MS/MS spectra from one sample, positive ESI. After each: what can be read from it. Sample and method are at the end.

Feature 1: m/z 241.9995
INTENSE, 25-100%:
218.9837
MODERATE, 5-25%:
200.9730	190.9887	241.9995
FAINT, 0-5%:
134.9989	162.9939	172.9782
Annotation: Likely inorganic or metal-containing ion. RT 34 s.

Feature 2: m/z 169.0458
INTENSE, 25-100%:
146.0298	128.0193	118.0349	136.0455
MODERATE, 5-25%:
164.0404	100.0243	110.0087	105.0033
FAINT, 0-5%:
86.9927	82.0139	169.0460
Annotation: Likely magnesium adduct ion: MgC5H9N2O3+. RT 34 s.

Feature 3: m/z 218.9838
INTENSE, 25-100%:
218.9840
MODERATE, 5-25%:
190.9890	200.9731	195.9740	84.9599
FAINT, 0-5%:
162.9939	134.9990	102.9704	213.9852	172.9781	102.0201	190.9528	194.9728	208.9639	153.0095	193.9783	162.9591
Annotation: Likely inorganic or metal-containing ion. RT 34 s.

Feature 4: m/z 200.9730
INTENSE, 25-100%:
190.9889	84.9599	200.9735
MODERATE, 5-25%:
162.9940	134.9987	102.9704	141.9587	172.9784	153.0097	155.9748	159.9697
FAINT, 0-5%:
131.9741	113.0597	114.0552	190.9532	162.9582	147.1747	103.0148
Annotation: Likely calcium adduct ion: CaC8H3NO3+. RT 34 s.

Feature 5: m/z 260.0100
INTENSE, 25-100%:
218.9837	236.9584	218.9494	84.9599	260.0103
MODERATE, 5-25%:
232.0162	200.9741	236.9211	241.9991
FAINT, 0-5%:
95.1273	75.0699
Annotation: Likely inorganic or metal-containing ion. RT 35 s.

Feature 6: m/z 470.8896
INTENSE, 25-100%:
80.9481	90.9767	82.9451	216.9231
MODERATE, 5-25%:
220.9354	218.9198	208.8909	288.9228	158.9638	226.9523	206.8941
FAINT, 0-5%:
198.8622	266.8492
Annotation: Likely inorganic or metal-containing ion. RT 36 s.

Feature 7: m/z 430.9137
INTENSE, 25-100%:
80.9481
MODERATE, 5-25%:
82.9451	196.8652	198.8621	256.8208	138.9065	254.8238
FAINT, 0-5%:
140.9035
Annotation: Likely inorganic or metal-containing ion. RT 36 s.

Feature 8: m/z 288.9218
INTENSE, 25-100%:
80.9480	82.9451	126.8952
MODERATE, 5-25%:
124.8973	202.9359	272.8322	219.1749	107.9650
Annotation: Likely inorganic or metal-containing ion. RT 38 s.

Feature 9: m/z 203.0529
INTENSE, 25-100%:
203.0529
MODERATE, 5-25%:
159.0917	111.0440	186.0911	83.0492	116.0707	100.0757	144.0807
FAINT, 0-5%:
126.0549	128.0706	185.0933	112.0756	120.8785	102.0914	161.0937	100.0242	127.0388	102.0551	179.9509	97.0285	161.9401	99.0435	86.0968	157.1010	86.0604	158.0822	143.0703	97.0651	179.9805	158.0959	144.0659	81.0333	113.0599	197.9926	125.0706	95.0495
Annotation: Low-mass fragments fit 127.0388 C6H7O3+, 126.0549 C6H8NO2+, 81.0333 C5H5O+. RT 39 s.

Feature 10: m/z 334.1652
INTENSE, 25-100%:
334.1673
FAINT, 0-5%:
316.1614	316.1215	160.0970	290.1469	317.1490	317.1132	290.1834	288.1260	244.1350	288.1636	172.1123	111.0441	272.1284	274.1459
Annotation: Precursor loses C6H10O5 to 172.1123. Low-mass fragments fit 172.1123 C12H14N+, 160.0970 C7H14NO3+, 111.0441 C6H7O2+. RT 39 s.

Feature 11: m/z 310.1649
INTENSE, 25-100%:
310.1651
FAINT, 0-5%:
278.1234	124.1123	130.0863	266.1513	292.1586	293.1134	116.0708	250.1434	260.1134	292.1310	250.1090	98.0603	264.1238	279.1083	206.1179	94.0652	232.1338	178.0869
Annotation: The ion is C16H24NO5+. Another ion of the same compound would help confirm this. RT 40 s.
Annotated peaks: 94.0652: C6H8N+ | 98.0603: C5H8NO+ | 116.0708: C5H10NO2+ | 124.1123: C8H14N+ | 130.0863: C6H12NO2+ | 178.0869: C10H12NO2+ | 206.1179: C12H16NO2+ | 232.1338: C14H18NO2+ | 250.1434: C14H20NO3+ | 264.1238: C14H18NO4+ | 266.1513: C15H22O4+• | 292.1310: C16H20O5+• | 310.1651: C16H24NO5+ precursor

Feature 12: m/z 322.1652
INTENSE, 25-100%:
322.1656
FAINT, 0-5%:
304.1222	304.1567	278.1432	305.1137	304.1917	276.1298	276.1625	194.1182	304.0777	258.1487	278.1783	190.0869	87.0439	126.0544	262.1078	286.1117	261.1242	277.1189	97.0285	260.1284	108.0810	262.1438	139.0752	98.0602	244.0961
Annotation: Best ion formula, uncertain: C17H24NO5+. RT 41 s.

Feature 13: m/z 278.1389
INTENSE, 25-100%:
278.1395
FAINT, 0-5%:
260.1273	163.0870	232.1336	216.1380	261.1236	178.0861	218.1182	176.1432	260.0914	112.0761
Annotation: Best ion formula, uncertain: C15H20NO4+. RT 41 s.
Annotated peaks: 112.0761: C6H10NO+ | 176.1432: C12H18N+ | 178.0861: C10H12NO2+ | 216.1380: C14H18NO+ | 218.1182: C13H16NO2+ | 232.1336: C14H18NO2+ | 260.1273: C15H18NO3+ | 278.1395: C15H20NO4+ precursor

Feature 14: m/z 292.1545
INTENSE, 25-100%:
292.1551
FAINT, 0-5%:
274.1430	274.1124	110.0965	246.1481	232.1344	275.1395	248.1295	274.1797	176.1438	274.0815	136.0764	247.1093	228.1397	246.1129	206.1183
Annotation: Ion C16H22NO4+, likely [M+H]+ of C16H21NO4; structure open. RT 42 s.

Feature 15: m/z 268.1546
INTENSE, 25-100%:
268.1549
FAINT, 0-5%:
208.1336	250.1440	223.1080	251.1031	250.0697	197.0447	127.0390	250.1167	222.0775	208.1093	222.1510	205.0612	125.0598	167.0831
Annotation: Best ion formula, uncertain: C14H22NO4+. RT 42 s.
Annotated peaks: 125.0598: C7H9O2+ | 127.0390: C6H7O3+ | 208.1093: C12H16O3+• | 208.1336: C12H18NO2+ | 250.1440: C14H20NO3+ | 268.1549: C14H22NO4+ precursor

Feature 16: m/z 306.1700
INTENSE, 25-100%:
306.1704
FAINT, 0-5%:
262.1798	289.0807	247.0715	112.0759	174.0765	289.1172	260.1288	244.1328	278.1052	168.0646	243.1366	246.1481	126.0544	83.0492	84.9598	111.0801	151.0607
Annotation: Best ion formula, uncertain: C17H24NO4+. RT 42 s.
Annotated peaks: 83.0492: C5H7O+ | 111.0801: C7H11O+ | 112.0759: C6H10NO+ | 126.0544: C6H8NO2+ | 174.0765: C7H12NO4+ | 244.1328: C15H18NO2+ | 246.1481: C15H20NO2+ | 260.1288: C15H18NO3+ | 262.1798: C16H24NO2+ | 306.1704: C17H24NO4+ precursor

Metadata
Source given for the study: environmental samples
MS platform: Q Exactive
Study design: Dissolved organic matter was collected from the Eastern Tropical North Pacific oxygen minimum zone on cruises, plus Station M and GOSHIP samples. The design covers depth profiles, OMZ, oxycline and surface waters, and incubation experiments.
Extract: solid phase extraction (PPL), methanol
Method: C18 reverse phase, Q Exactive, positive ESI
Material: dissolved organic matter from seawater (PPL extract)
Title: Lab ETNP 2017 and 2018
Tags: DOM, marine metabolomes
